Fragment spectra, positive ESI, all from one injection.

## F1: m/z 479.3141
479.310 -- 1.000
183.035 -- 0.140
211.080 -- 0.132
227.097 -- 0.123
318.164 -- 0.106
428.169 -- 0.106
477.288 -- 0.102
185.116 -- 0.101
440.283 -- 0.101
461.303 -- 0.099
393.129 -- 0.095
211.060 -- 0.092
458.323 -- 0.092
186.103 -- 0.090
Best ion formula, uncertain: C24H48O7P+. This ion alone may not settle the call. Observed at 5.2 min.

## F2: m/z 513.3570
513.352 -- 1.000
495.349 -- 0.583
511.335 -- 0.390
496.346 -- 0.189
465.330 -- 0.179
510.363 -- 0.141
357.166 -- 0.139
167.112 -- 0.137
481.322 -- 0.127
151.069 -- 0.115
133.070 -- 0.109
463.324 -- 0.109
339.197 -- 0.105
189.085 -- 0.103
Best ion formula, uncertain: C30H50NaO5+. Observed at 6.1 min.

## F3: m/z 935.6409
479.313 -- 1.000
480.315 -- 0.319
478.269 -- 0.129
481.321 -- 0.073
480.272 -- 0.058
Best ion formula, uncertain: C58H88NaO8+. Observed at 6.6 min.

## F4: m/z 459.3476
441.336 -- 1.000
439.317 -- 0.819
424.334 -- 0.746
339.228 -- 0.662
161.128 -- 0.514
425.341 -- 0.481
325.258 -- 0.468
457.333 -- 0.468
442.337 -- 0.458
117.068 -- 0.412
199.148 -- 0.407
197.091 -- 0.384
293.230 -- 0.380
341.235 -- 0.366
Best ion formula, uncertain: C29H47O4+. Observed at 6.7 min.

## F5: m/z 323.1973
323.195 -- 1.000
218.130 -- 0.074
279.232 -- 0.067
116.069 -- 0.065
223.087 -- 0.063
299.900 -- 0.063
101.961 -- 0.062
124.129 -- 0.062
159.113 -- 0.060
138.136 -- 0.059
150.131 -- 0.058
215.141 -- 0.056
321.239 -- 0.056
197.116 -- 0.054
Best ion formula, uncertain: C20H28NaO2+. This ion alone may not settle the call. Observed at 7.5 min.

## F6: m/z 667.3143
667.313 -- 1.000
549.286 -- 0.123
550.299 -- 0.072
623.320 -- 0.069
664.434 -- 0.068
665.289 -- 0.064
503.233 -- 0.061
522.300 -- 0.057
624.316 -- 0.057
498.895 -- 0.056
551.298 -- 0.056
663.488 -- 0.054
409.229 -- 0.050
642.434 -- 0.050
C38H43N4O7+; most likely C38H42N4O7 as [M+H]+. No structure assigned. A better scan would help confirm this. Observed at 9.7 min.
Chance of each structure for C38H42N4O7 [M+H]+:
  C=Cc1c(C)c2cc3nc(c4c5nc(cc6[nH]c(cc1[nH]2)c(C)c6CC)C(C)=C5C(=O)OC4(O)C(=O)OCC)C(CCC(=O)OCC)C3C 36%
  COC(=O)CCC1=C(C)C2=NC1=CC1=NC(=Cc3[nH]c(c(=C(C)O)c3C)=CC3=NC(=C2)C(CCC(=O)OC)=C3C)C(C)=C1CCC(=O)OC 5%
  CCOC(=O)CC(O)=c1c(C)c2[nH]c1=CC1=NC(=CC3=NC(=CC4=NC(=C2)C(C)=C4CCC(=O)OC)C(CCC(=O)OC)=C3C)C(C)=C1C 3%
  none of these 56%
Annotated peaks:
  550.299 C36H40NO4+
  623.320 C37H43N4O5+
  667.313 precursor

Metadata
Organism or sample type: Cyanobacteria
Mass spectrometer: maXis
Preparation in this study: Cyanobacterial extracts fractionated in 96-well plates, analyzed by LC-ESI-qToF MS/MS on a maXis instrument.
Method: LC-ESI-qToF MS/MS, maXis
Data set: Cyanobacteria
Accession: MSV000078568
